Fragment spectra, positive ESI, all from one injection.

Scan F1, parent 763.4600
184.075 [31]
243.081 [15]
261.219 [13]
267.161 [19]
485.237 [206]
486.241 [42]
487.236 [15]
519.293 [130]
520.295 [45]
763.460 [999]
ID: Tentative composition C40H68NaO12+. Confidence 0.73. It comes off at 431 s.
Fragment ions: 243.081 C18H11O+ | 261.219 C16H30NaO+ | 763.460 C40H68NaO12+ (precursor)

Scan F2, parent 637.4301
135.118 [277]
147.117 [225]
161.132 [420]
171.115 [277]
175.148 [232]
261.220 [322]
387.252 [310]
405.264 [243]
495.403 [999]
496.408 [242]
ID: Tentative composition C36H61O9+. Confidence 0.63. It comes off at 432 s.
Fragment ions: 147.117 C11H15+ | 161.132 C12H17+ | 175.148 C13H19+ | 261.220 C18H29O+ | 387.252 C24H35O4+ | 405.264 C24H37O5+ | 495.403 C30H55O5+

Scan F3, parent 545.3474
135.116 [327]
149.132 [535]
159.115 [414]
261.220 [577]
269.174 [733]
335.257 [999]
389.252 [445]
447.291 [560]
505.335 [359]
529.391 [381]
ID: Tentative composition C32H49O7+. Confidence 0.85. It comes off at 433 s.
Fragment ions: 135.116 C10H15+ | 149.132 C11H17+ | 261.220 C18H29O+ | 269.174 C15H25O4+ | 335.257 C21H35O3+ | 389.252 C20H37O7+ | 447.291 C30H39O3+ loss of C2H10O4

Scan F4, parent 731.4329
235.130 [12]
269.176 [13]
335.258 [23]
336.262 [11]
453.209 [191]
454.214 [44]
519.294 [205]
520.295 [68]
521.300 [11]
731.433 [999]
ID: Tentative composition C39H64NaO11+. Confidence 0.51. It comes off at 434 s.
Fragment ions: 235.130 C12H20NaO3+ | 335.258 C21H35O3+ | 453.209 C21H34NaO9+ | 731.433 C39H64NaO11+ (precursor)

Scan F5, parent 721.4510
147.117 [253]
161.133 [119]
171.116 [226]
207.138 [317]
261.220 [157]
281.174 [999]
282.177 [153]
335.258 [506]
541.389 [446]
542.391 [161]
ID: Neutral losses: C6H12O6 to 541.389. Fragments with one fitting formula: 171.116 C13H15+, 161.133 C12H17+, 147.117 C11H15+. No formula scored well. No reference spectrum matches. It comes off at 435 s.

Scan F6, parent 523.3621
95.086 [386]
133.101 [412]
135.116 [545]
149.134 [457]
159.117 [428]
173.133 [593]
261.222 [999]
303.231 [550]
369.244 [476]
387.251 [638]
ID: Tentative composition C30H51O7+. Confidence 0.78. It comes off at 441 s.
Fragment ions: 95.086 C7H11+ | 133.101 C10H13+ | 135.116 C10H15+ | 159.117 C12H15+ | 173.133 C13H17+ | 261.222 C18H29O+ | 303.231 C20H31O2+

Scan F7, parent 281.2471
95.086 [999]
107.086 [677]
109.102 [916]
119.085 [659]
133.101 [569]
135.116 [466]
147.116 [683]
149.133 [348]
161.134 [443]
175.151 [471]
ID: C18H33O2+; most likely C18H32O2 as [M+H]+. No structure assigned. Confidence 0.81. It comes off at 443 s.
Fragment ions: 95.086 C7H11+ | 107.086 C8H11+ | 109.102 C8H13+ | 119.085 C9H11+ | 133.101 C10H13+ | 135.116 C10H15+ | 147.116 C11H15+ | 149.133 C11H17+

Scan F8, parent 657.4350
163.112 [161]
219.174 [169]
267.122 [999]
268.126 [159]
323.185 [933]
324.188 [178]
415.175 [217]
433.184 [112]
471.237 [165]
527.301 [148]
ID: [M+H]+ of C39H60O8; best candidate, uncertain: CC(C)(C)c1cc(CCC(=O)OCC(CO)(CO)COC(=O)CCc2cc(C(C)(C)C)c(O)c(C(C)(C)C)c2)cc(C(C)(C)C)c1O. Likely class: Benzene and substituted derivatives. Confidence 0.65. It comes off at 447 s.
Structure candidates for C39H60O8 [M+H]+, most likely first: CC(C)(C)c1cc(CCC(=O)OCC(CO)(CO)COC(=O)CCc2cc(C(C)(C)C)c(O)c(C(C)(C)C)c2)cc(C(C)(C)C)c1O 65% | CC(C)(C)c1cc(CCC(=O)OCC(C)(COC(=O)CCc2cc(C(C)(C)C)c(O)c(C(C)(C)C)c2)C(O)O)cc(C(C)(C)C)c1O 7% | something else 28%
Fragment ions: 163.112 C11H15O+ | 219.174 C15H23O+ | 267.122 C14H19O5+ | 323.185 C18H27O5+ | 415.175 C23H27O7+ | 433.184 C23H29O8+ | 471.237 C27H35O7+ | 527.301 C31H43O7+

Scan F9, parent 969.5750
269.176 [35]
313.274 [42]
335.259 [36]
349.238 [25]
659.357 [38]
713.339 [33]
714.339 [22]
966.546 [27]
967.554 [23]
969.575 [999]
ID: No formula scored well. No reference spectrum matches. It comes off at 450 s.

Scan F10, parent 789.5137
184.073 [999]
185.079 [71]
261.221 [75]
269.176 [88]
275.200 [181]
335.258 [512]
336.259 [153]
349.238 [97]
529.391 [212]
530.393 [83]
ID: No formula scored well. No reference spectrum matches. It comes off at 451 s.

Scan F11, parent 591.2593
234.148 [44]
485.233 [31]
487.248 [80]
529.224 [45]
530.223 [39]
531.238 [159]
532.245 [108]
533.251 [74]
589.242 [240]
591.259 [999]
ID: Tentative composition C35H35N4O5+. Another ion of the same compound would help confirm this. It comes off at 451 s.

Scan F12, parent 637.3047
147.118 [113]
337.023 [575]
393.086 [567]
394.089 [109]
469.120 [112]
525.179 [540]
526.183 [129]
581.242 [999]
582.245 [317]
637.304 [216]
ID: Tentative composition C33H51O8P2+. Confidence 0.58. It comes off at 453 s.
Structure candidates for C33H50O8P2 [M+H]+, most likely first: CC(C)(C)c1ccc(OP2(=O)OCC3(CO2)COP(=O)(Oc2ccc(C(C)(C)C)cc2C(C)(C)C)OC3)c(C(C)(C)C)c1 47% | something else 53%
Fragment ions: 147.118 C11H15+ | 337.023 C11H15O8P2+ | 393.086 C15H23O8P2+ | 469.120 C21H27O8P2+ | 525.179 C25H35O8P2+ | 581.242 C29H43O8P2+ loss of C4H8 | 637.304 C33H51O8P2+ (precursor)

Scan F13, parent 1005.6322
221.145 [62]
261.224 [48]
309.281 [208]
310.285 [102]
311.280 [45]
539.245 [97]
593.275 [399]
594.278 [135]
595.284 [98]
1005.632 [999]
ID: No formula scored well. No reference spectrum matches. It comes off at 454 s.

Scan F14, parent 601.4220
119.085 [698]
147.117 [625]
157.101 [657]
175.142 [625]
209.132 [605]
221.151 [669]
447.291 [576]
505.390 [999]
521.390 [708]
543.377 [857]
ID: Fragments with one fitting formula: 157.101 C12H13+, 147.117 C11H15+, 119.085 C9H11+. No formula scored well. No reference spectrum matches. It comes off at 460 s.

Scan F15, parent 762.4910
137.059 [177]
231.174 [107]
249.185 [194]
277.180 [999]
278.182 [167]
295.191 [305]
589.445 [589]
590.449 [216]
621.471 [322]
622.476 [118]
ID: Tentative composition C39H73NO11P+. Confidence 0.58. It comes off at 463 s.
Fragment ions: 137.059 C8H9O2+ | 231.174 C16H23O+ | 249.185 C16H25O2+ | 277.180 C17H25O3+ | 295.191 C17H27O4+ | 589.445 C36H61O6+ | 621.471 C37H65O7+

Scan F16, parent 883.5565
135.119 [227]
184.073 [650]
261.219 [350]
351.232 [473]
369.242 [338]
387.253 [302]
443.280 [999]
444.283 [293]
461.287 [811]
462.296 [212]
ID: No formula scored well. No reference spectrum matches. It comes off at 464 s.

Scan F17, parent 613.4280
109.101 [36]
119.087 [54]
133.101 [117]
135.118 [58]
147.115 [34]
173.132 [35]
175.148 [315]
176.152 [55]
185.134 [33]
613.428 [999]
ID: Fragments with one fitting formula: 173.132 C13H17+, 133.101 C10H13+, 109.101 C8H13+. No formula scored well. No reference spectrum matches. It comes off at 467 s.

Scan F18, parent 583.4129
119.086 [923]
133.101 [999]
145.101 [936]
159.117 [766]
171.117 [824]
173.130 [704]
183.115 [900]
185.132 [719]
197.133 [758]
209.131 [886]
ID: Tentative composition C40H55O3+. Confidence 0.57. It comes off at 468 s.
Structure candidates for C40H54O3 [M+H]+, most likely first: Adonixanthin, CC(C=CC=C(C)C=CC1=C(C)CC(O)CC1(C)C)=CC=CC=C(C)C=CC=C(C)C=CC1=C(C)C(=O)C(O)CC1(C)C 13% | something else 87%
Fragment ions: 119.086 C9H11+ | 133.101 C10H13+ | 145.101 C11H13+ | 159.117 C12H15+ | 171.117 C13H15+ | 185.132 C14H17+ | 197.133 C15H17+

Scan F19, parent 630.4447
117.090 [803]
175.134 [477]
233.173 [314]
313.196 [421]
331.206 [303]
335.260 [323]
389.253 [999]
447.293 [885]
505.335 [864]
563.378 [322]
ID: No formula scored well. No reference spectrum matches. It comes off at 469 s.

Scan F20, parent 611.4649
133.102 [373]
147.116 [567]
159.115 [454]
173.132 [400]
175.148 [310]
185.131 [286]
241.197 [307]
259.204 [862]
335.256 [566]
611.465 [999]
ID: Ion formula C39H63O5+; adduct and structure open. This scan alone may not settle the call. It comes off at 471 s.

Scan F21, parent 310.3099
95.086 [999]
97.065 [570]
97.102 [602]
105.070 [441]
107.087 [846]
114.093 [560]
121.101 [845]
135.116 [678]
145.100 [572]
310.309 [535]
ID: Tentative composition C20H40NO+. It comes off at 473 s.

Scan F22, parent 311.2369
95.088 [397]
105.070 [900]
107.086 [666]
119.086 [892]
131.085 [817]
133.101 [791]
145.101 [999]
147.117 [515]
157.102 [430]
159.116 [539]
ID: Tentative composition C22H31O+. Confidence 0.53. It comes off at 474 s.
Fragment ions: 105.070 C8H9+ | 107.086 C8H11+ | 119.086 C9H11+ | 131.085 C10H11+ | 133.101 C10H13+ | 145.101 C11H13+ | 147.117 C11H15+ | 157.102 C12H13+ | 159.116 C12H15+

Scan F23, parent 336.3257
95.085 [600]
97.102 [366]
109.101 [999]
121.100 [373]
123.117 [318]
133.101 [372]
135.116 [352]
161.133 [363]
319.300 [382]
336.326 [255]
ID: Tentatively the lipid FA 22:2 amide (C22H41NO, [M+H]+). Confidence 0.73. It comes off at 480 s.
Fragment ions: 95.085 C7H11+ | 109.101 C8H13+ | 121.100 C9H13+ | 123.117 C9H15+ | 133.101 C10H13+ | 135.116 C10H15+ | 161.133 C12H17+ | 319.300 C22H39O+ loss of NH3 | 336.326 C22H42NO+ (precursor)

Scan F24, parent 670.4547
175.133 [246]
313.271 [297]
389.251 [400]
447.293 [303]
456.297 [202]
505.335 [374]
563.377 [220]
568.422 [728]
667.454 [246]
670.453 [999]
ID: No formula scored well. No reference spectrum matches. It comes off at 482 s.

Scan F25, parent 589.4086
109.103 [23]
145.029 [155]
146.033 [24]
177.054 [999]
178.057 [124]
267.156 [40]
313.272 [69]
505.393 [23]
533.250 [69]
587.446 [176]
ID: Tentative composition C35H57O7+. The call may need more than this one scan. Confidence 0.60. It comes off at 482 s.
Structure candidates for C35H56O7 [M+H]+, most likely first: COc1cc(C=CC(=O)OCC2COC(=O)CCCCCCCCCCCCCCCCCCCCCO2)ccc1O 21% | something else 79%
Fragment ions: 145.029 C9H5O2+ | 177.054 C10H9O3+ | 313.272 C19H37O3+

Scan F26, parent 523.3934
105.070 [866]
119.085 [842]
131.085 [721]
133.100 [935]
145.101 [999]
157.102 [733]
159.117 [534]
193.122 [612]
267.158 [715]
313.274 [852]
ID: Fragments with one fitting formula: 159.117 C12H15+, 145.101 C11H13+, 131.085 C10H11+, 119.085 C9H11+, 105.070 C8H9+. No formula scored well. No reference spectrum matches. It comes off at 483 s.

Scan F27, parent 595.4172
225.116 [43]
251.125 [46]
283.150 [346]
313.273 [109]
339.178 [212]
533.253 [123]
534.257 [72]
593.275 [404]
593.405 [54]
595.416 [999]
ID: C32H60NaO8+; most likely C32H60O8 as [M+Na]+. No structure assigned. It comes off at 485 s.

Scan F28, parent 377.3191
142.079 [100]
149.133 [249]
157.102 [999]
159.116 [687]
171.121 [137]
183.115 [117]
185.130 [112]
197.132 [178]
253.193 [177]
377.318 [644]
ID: Tentative composition C28H41+. This scan alone may not settle the call. It comes off at 487 s.

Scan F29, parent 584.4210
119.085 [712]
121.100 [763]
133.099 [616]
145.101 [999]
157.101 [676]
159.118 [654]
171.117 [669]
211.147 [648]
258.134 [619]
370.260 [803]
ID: Fragments with one fitting formula: 171.117 C13H15+, 159.118 C12H15+, 157.101 C12H13+, 145.101 C11H13+, 119.085 C9H11+. No formula scored well. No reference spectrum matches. It comes off at 487 s.

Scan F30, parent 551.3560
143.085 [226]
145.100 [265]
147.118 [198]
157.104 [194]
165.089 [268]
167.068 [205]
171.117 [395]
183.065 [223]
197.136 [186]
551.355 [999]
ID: Tentative composition C31H51O8+. It comes off at 489 s.

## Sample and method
Source: Acer (maple)
MS platform: maXis
Method: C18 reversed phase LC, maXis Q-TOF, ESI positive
Material: maple leaves
Extract: dichloromethane-methanol (2:1)
Dataset: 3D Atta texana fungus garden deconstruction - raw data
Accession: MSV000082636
